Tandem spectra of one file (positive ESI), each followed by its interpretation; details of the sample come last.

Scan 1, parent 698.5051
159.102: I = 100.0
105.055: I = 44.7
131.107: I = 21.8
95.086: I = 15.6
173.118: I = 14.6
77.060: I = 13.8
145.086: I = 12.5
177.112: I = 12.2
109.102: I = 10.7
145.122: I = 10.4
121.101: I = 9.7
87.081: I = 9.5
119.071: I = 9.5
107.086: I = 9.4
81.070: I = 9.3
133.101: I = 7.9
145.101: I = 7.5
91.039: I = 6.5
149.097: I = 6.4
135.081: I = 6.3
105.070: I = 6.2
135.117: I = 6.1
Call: By mass alone: 173.118 C9H17O3+, 159.102 C8H15O3+, 145.122 C8H17O2+, 145.101 C11H13+, 145.086 C7H13O3+, 135.117 C10H15+, 131.107 C7H15O2+, 119.071 C5H11O3+, 109.102 C8H13+, 107.086 C8H11+, 105.070 C8H9+, 105.055 C4H9O3+, 95.086 C7H11+, 91.039 C3H7O3+. Formula candidates: C35H72NO12+ (83% of fragment height). RT = 671 s

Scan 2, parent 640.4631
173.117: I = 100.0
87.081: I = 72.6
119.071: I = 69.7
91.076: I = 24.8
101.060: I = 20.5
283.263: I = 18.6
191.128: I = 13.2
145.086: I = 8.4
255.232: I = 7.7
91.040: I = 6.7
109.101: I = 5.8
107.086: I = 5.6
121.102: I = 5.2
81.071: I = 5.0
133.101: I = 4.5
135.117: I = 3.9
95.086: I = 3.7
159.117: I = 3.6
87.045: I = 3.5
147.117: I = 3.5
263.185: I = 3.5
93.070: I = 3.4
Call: By mass alone: 173.117 C9H17O3+, 145.086 C7H13O3+, 119.071 C5H11O3+, 109.101 C8H13+, 107.086 C8H11+, 101.060 C5H9O2+. RT = 674 s

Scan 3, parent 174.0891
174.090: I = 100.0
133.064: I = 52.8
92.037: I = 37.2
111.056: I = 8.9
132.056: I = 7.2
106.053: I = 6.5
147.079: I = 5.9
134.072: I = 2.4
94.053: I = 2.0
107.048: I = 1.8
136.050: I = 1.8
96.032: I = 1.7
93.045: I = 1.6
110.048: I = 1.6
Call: Mass differences fit HCN to 147.079. By mass alone: 132.056 C7H6N3+, 111.056 C5H7N2O+. RT = 688 s

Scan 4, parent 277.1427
253.880: I = 100.0
197.891: I = 69.7
277.145: I = 66.1 "precursor"
217.122: I = 44.3 "C14H17O2+ (loss of C2H4O2)"
259.132: I = 42.8
203.107: I = 36.4 "C13H15O2+ (loss of C3H6O2)"
215.902: I = 31.5
231.137: I = 31.3 "C15H19O2+ (loss of CH2O2)"
230.957: I = 28.3
212.946: I = 25.2
157.101: I = 24.1 "C12H13+"
171.116: I = 23.8 "C13H15+"
193.049: I = 22.2 "C10H9O4+ (loss of C6H12)"
199.112: I = 22.2 "C14H15O+ (loss of C2H6O3)"
161.096: I = 21.0 "C11H13O+"
235.869: I = 20.5
235.169: I = 19.1
189.127: I = 18.3 "C13H17O+ (loss of C3H4O3)"
259.169: I = 18.0
119.086: I = 17.3 "C9H11+"
175.112: I = 17.1 "C12H15O+"
259.095: I = 16.7
Call: Ion formula C16H21O4+; adduct and structure open. RT = 810 s

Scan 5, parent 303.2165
89.024: I = 100.0 "C3H5O3+"
145.086: I = 21.6 "C7H13O3+"
271.170: I = 11.2
285.222: I = 8.9
119.086: I = 7.9 "C9H11+"
95.086: I = 7.7 "C7H11+"
107.086: I = 6.8 "C8H11+"
229.159: I = 6.6
243.174: I = 6.5
121.101: I = 6.4
145.101: I = 6.2 "C11H13+"
173.132: I = 5.8 "C13H17+"
81.071: I = 5.7 "C6H9+"
109.102: I = 5.6 "C8H13+"
147.117: I = 5.5 "C11H15+"
133.101: I = 5.5
159.117: I = 5.4 "C12H15+"
187.112: I = 5.2 "C13H15O+"
135.080: I = 5.0
171.117: I = 4.8 "C13H15+"
211.148: I = 4.5
123.117: I = 4.4 "C9H15+"
Call: Best ion formula, uncertain: C16H31O5+. RT = 646 s

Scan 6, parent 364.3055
85.102: I = 100.0 "C6H13+"
117.055: I = 91.7 "C5H9O3+"
131.070: I = 52.7 "C6H11O3+"
207.122: I = 26.6 "C9H19O5+"
179.092: I = 20.8 "C7H15O5+"
91.040: I = 19.5 "C3H7O3+"
149.081: I = 16.9 "C6H13O4+"
117.091: I = 12.2 "C6H13O2+"
99.117: I = 11.7 "C7H15+"
89.060: I = 7.5
109.101: I = 7.2 "C8H13+"
87.045: I = 6.5 "C4H7O2+"
141.164: I = 6.3 "C10H21+"
81.071: I = 6.2 "C6H9+"
95.086: I = 5.8 "C7H11+"
347.277: I = 5.1
83.086: I = 5.1 "C6H11+"
97.102: I = 5.0 "C7H13+"
151.097: I = 5.0 "C6H15O4+"
107.086: I = 5.0 "C8H11+"
315.233: I = 4.4
119.086: I = 4.3 "C9H11+"
Call: [M+NH4]+ of C19H38O5; a weak lead is methyl 2-[2-(2-dodecoxyethoxy)ethoxy]acetate, CCCCCCCCCCCCOCCOCCOCC(=O)OC or something close to it. RT = 666 s.
Ranked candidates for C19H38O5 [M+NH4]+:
- methyl 2-[2-(2-dodecoxyethoxy)ethoxy]acetate, CCCCCCCCCCCCOCCOCCOCC(=O)OC: 43%
- something else: 57%

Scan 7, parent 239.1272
221.116: I = 100.0
179.106: I = 89.4 "C11H15O2+ (loss of C2H4O2)"
161.096: I = 85.9 "C11H13O+ (loss of C2H6O3)"
133.101: I = 84.2
193.122: I = 78.6 "C12H17O2+ (loss of CH2O2)"
239.128: I = 74.8 "precursor"
119.086: I = 68.8 "C9H11+"
175.112: I = 64.5 "C12H15O+ (loss of CH2O2 + H2O)"
147.117: I = 54.5 "C11H15+ (loss of C2H4O4)"
107.086: I = 52.9 "C8H11+"
105.070: I = 48.0 "C8H9+"
165.091: I = 45.7 "C10H13O2+ (loss of C3H6O2)"
203.106: I = 44.2 "C13H15O2+ (loss of 2 H2O)"
89.060: I = 43.1 "C4H9O2+"
161.132: I = 42.7 "C12H17+ (loss of CH2O4)"
109.102: I = 40.7 "C8H13+"
95.086: I = 40.5 "C7H11+"
121.102: I = 40.4
123.081: I = 39.9 "C8H11O+"
137.096: I = 39.0 "C9H13O+"
109.065: I = 38.0 "C7H9O+"
93.070: I = 35.5 "C7H9+"
Call: Likely formula C13H18O4 ([M+H]+, ion C13H19O4+). RT = 807 s

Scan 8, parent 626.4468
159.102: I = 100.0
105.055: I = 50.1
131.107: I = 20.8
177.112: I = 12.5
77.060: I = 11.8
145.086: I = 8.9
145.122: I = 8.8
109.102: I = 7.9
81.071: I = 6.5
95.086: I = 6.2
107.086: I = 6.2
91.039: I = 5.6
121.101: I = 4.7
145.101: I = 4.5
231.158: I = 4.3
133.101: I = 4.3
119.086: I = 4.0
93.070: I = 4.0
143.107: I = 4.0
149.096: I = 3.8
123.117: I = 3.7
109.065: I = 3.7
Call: By mass alone: 159.102 C8H15O3+, 145.122 C8H17O2+, 145.086 C7H13O3+, 131.107 C7H15O2+, 109.102 C8H13+, 105.055 C4H9O3+, 95.086 C7H11+. Formula candidates: C31H64NO11+ (80% of fragment height). RT = 654 s

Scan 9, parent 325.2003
209.117: I = 100.0 "C12H17O3+"
237.112: I = 88.6 "C13H17O4+ (loss of C5H12O)"
269.138: I = 21.1 "C14H21O5+ (loss of C4H8)"
153.055: I = 14.2 "C8H9O3+"
307.156: I = 13.5
145.101: I = 12.8 "C11H13+"
133.101: I = 11.8
233.116: I = 11.5
191.107: I = 11.4 "C12H15O2+"
159.116: I = 11.2 "C12H15+"
93.070: I = 11.1 "C7H9+"
289.143: I = 10.7
111.044: I = 10.4 "C6H7O2+"
117.055: I = 10.1 "C5H9O3+"
229.123: I = 9.8 "C15H17O2+ (loss of C3H12O3)"
247.133: I = 9.8 "C15H19O3+ (loss of C3H10O2)"
219.138: I = 9.8 "C14H19O2+"
107.086: I = 9.7 "C8H11+"
95.086: I = 9.6 "C7H11+"
119.086: I = 9.5 "C9H11+"
109.065: I = 9.4 "C7H9O+"
201.128: I = 9.2
Call: Likely formula C18H28O5 ([M+H]+, ion C18H29O5+). A better scan would help confirm this. RT = 833 s

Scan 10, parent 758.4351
313.273: I = 100.0 "C19H37O3+"
259.154: I = 48.5 "C13H23O5+"
497.383: I = 43.3 "C29H53O6+"
125.096: I = 23.7 "C8H13O+"
203.128: I = 20.5 "C10H19O4+"
97.102: I = 18.2 "C7H13+"
299.062: I = 14.5 "C16H13NO3S+•"
95.086: I = 12.5 "C7H11+"
227.127: I = 12.2 "C12H19O4+"
189.112: I = 11.1 "C9H17O4+"
107.086: I = 11.0 "C8H11+"
236.149: I = 10.6 "C10H22NO5+"
81.070: I = 9.2 "C6H9+"
83.086: I = 8.6 "C6H11+"
109.101: I = 8.2 "C8H13+"
153.091: I = 7.2 "C9H13O2+"
171.102: I = 6.0 "C9H15O3+"
85.102: I = 5.7 "C6H13+"
359.028: I = 5.4 "C10H15O12S+"
135.081: I = 5.3
550.519: I = 4.7
539.289: I = 4.3 "C25H47O10S+"
Call: Likely formula C35H64O14S ([M+NH4]+, ion C35H68NO14S+). Likely class: Glycerolipids. RT = 767 s

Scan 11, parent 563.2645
535.271: I = 100.0 "C33H35N4O3+ (loss of CO)"
563.265: I = 83.1 "precursor"
503.244: I = 75.0 "C32H31N4O2+ (loss of C2H4O2)"
421.239: I = 11.8 "C28H29N4+"
504.251: I = 9.6
476.215: I = 7.1
488.221: I = 5.6
531.239: I = 5.4 "C33H31N4O3+ (loss of CH4O)"
420.232: I = 5.3 "C30H30NO+"
226.900: I = 3.4
Call: Best ion formula, uncertain: C34H35N4O4+. Likely class: Tetrapyrroles and derivatives. RT = 709 s.
Ranked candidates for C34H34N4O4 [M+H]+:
- C=CC1=C(C)c2cc3[nH]c(cc4nc(cc5[nH]c(cc1n2)c(C)c5CCC(=O)O)C(CCOC=O)=C4C)c(C)c3C=C: 20%
- something else: 80%

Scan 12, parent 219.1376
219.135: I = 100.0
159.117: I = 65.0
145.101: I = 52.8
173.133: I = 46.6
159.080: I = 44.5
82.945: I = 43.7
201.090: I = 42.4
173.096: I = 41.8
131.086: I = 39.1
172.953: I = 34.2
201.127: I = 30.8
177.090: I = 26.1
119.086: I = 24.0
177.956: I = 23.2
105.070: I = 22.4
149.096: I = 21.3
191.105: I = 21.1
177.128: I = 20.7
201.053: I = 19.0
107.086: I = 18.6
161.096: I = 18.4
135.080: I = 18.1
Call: Mass differences fit H2O to 201.127, CH2O2 to 173.133, C2H6O to 173.096, C2H4O2 to 159.117. Formula candidates: C14H19O2+ (66% of fragment height). Assuming C14H19O2+: peaks explained: 201.127 C14H17O+, 177.128 C12H17O+, 177.090 C11H13O2+, 173.133 C13H17+, 173.096 C12H13O+, 161.096 C11H13O+, 159.117 C12H15+, 159.080 C11H11O+, 149.096 C10H13O+, 145.101 C11H13+, 131.086 C10H11+, 119.086 C9H11+, 107.086 C8H11+, 105.070 C8H9+. RT = 850 s

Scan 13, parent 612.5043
269.247: I = 100.0 "C17H33O2+"
145.122: I = 84.9 "C8H17O2+"
89.060: I = 22.6
163.133: I = 22.0 "C8H19O3+"
217.180: I = 19.6 "C12H25O3+"
109.101: I = 15.2 "C8H13+"
143.107: I = 13.8 "C8H15O2+"
235.190: I = 13.2 "C12H27O4+"
255.232: I = 12.8 "C16H31O2+"
107.086: I = 12.5 "C8H11+"
145.086: I = 12.1 "C7H13O3+"
91.076: I = 11.4 "C4H11O2+"
95.086: I = 11.3 "C7H11+"
289.236: I = 11.0 "C16H33O4+"
121.101: I = 10.0
81.070: I = 9.6 "C6H9+"
103.076: I = 9.3 "C5H11O2+"
91.039: I = 8.9 "C3H7O3+"
133.102: I = 8.8
307.248: I = 8.3 "C16H35O5+"
119.086: I = 7.8 "C9H11+"
133.086: I = 6.8
Call: Likely formula C32H66O9 ([M+NH4]+, ion C32H70NO9+). RT = 669 s.
Ranked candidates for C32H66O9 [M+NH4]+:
- CCC(O)COC(CC)COC(CC)COC(CC)COC(CC)COC(CC)COC(CC)COC(CC)CO: 14%
- OCCCCOCCCCOCCCCOCCCCOCCCCOCCCCOCCCCOCCCCO: 13%
- something else: 73%

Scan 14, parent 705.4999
327.078: I = 100.0 "C18H16O4P+"
705.501: I = 93.7 "precursor"
453.219: I = 53.9 "C27H34O4P+"
579.359: I = 52.8 "C36H52O4P+"
85.102: I = 17.7 "C6H13+"
95.086: I = 5.5 "C7H11+"
133.102: I = 4.1
109.102: I = 4.1 "C8H13+"
145.102: I = 4.0 "C11H13+"
81.071: I = 3.7
123.116: I = 3.1
107.086: I = 3.1
Call: Best ion formula, uncertain: C45H70O4P+. RT = 752 s.
Ranked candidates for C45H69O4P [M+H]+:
- tris(2-nonylphenyl) phosphate, CCCCCCCCCc1ccccc1OP(=O)(Oc1ccccc1CCCCCCCCC)Oc1ccccc1CCCCCCCCC: 9%
- tris[2-(7-methyloctyl)phenyl] phosphate, CC(C)CCCCCCc1ccccc1OP(=O)(Oc1ccccc1CCCCCCC(C)C)Oc1ccccc1CCCCCCC(C)C: 7%
- tris(4-nonylphenyl) phosphate, CCCCCCCCCc1ccc(OP(=O)(Oc2ccc(CCCCCCCCC)cc2)Oc2ccc(CCCCCCCCC)cc2)cc1: 7%
- CCCCCCC(C)(C)c1ccc(OP(=O)(Oc2ccc(C(C)(C)CCCCCC)cc2)Oc2ccc(C(C)(C)CCCCCC)cc2)cc1 (in silico): 4%
- something else: 73%

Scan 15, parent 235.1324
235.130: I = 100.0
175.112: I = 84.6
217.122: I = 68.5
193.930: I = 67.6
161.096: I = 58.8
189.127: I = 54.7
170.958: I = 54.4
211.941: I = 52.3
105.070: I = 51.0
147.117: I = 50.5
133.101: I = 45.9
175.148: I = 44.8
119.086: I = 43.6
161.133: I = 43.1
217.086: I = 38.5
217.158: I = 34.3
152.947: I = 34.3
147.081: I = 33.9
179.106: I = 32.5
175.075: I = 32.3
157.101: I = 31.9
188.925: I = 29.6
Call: Mass differences fit H2O to 217.122, CH2O2 to 189.127, C2H4O2 to 175.112, C2H2O3 to 161.133. By mass alone: 161.133 C12H17+, 147.117 C11H15+, 119.086 C9H11+, 105.070 C8H9+. RT = 807 s

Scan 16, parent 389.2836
389.284: I = 100.0 "precursor"
123.117: I = 51.3 "C9H15+"
81.071: I = 28.7 "C6H9+"
95.086: I = 24.3 "C7H11+"
265.159: I = 16.3 "C19H21O+"
109.101: I = 15.9 "C8H13+"
107.086: I = 14.3 "C8H11+"
121.101: I = 12.9
173.096: I = 12.7 "C12H13O+"
105.071: I = 11.5 "C8H9+"
93.070: I = 10.4 "C7H9+"
239.143: I = 10.1 "C17H19O+"
135.117: I = 10.0 "C10H15+"
119.086: I = 10.0 "C9H11+"
237.128: I = 9.8 "C17H17O+"
83.086: I = 9.7 "C6H11+"
263.144: I = 9.3 "C19H19O+"
155.086: I = 8.9 "C12H11+"
169.102: I = 7.6 "C13H13+"
133.101: I = 7.1
221.133: I = 7.0 "C17H17+"
225.127: I = 6.9 "C16H17O+"
Call: Best ion formula, uncertain: C28H37O+. RT = 719 s

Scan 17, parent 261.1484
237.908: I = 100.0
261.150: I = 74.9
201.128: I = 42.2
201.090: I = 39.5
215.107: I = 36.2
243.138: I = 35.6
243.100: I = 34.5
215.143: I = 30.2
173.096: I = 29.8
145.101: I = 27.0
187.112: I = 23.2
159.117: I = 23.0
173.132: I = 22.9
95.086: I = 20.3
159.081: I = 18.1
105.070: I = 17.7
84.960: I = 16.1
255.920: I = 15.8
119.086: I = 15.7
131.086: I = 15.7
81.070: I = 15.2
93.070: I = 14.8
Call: Mass differences fit H2O to 243.138, CH2O2 to 215.143, C2H6O to 215.107, C2H4O2 to 201.128. By mass alone: 173.132 C13H17+, 159.117 C12H15+, 145.101 C11H13+, 131.086 C10H11+, 119.086 C9H11+, 105.070 C8H9+, 95.086 C7H11+, 93.070 C7H9+. RT = 843 s

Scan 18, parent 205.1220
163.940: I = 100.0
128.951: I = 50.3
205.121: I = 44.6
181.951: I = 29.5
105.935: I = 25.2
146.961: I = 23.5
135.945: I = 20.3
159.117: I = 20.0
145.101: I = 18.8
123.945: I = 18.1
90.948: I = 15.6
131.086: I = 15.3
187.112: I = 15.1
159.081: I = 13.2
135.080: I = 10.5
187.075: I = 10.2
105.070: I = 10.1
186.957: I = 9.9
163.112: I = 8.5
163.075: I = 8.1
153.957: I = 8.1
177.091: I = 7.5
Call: Ion formula C13H17O2+; adduct and structure open. A better scan would help confirm this. Some main peaks are unassigned, so the spectrum may be mixed. RT = 868 s

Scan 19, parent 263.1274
263.129: I = 100.0 "precursor"
245.116: I = 73.8
217.122: I = 69.4 "C14H17O2+ (loss of CH2O2)"
203.106: I = 60.4 "C13H15O2+ (loss of C2H4O2)"
189.127: I = 40.0 "C13H17O+ (loss of C2H2O3)"
119.086: I = 39.1 "C9H11+"
199.112: I = 36.8 "C14H15O+ (loss of CH2O2 + H2O)"
175.112: I = 35.7 "C12H15O+ (loss of C3H4O3)"
245.153: I = 33.7
217.158: I = 32.3
203.142: I = 31.5
157.102: I = 31.0 "C12H13+"
171.117: I = 31.0 "C13H15+ (loss of C2H4O4)"
133.102: I = 30.0
145.101: I = 26.3 "C11H13+"
227.106: I = 25.5 "C15H15O2+ (loss of 2 H2O)"
185.096: I = 25.1 "C13H13O+ (loss of C2H6O3)"
189.091: I = 24.5 "C12H13O2+ (loss of C3H6O2)"
161.096: I = 23.8 "C11H13O+"
147.081: I = 23.2 "C10H11O+"
107.086: I = 23.2 "C8H11+"
159.116: I = 23.1 "C12H15+"
Call: Ion formula C15H19O4+; adduct and structure open. RT = 873 s

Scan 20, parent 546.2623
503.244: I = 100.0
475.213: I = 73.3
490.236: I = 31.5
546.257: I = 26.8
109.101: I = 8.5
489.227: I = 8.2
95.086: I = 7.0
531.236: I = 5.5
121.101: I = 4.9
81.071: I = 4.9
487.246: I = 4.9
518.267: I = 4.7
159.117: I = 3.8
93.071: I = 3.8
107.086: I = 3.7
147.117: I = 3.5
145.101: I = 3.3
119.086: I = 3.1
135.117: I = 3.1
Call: By mass alone: 109.101 C8H13+, 95.086 C7H11+. RT = 711 s

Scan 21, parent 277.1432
245.153: I = 100.0
165.055: I = 79.0 "C9H9O3+"
217.159: I = 58.5
199.148: I = 42.4 "C15H19+ (loss of CH2O4)"
203.107: I = 31.2 "C13H15O2+ (loss of C3H6O2)"
259.169: I = 30.6
277.144: I = 29.5 "precursor"
193.050: I = 28.9 "C10H9O4+ (loss of C6H12)"
203.143: I = 28.2 "C14H19O+ (loss of C2H2O3)"
217.123: I = 27.4 "C14H17O2+ (loss of C2H4O2)"
157.101: I = 27.4 "C12H13+"
119.086: I = 24.5 "C9H11+"
175.112: I = 24.1 "C12H15O+"
95.086: I = 22.7 "C7H11+"
185.132: I = 22.7 "C14H17+ (loss of C2H4O4)"
133.101: I = 22.1
107.086: I = 21.5 "C8H11+"
161.096: I = 21.2 "C11H13O+"
227.143: I = 19.9
105.070: I = 19.7 "C8H9+"
221.117: I = 19.4 "C13H17O3+ (loss of C3H4O)"
175.148: I = 18.9 "C13H19+"
Call: Ion formula C16H21O4+; adduct and structure open. RT = 607 s

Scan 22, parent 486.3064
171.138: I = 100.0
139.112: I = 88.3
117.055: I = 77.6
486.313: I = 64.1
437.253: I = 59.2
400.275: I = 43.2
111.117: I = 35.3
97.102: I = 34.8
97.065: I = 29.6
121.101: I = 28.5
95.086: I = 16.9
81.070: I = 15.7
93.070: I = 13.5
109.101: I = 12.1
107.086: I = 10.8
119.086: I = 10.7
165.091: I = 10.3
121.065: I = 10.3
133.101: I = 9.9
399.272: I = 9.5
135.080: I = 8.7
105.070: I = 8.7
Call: Formula candidates: C25H44NO8+ (83% of fragment height). Assuming C25H44NO8+: main product ions: 437.253 C24H37O7+, 171.138 C10H19O2+, 165.091 C10H13O2+, 139.112 C9H15O+, 121.065 C8H9O+, 119.086 C9H11+, 117.055 C5H9O3+, 111.117 C8H15+, 109.101 C8H13+, 107.086 C8H11+, 105.070 C8H9+, 97.102 C7H13+, 97.065 C6H9O+, 95.086 C7H11+, 93.070 C7H9+, 81.070 C6H9+. RT = 620 s

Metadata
Source given for the study: environmental samples
Instrument: Q Exactive
Preparation in this study: Seawater solid-phase extraction on PPL cartridges, analysed by untargeted LC-MS/MS on a Q Exactive.
Sample metadata: extract: PPL solid-phase extraction; material: coastal sea water DOM
Study: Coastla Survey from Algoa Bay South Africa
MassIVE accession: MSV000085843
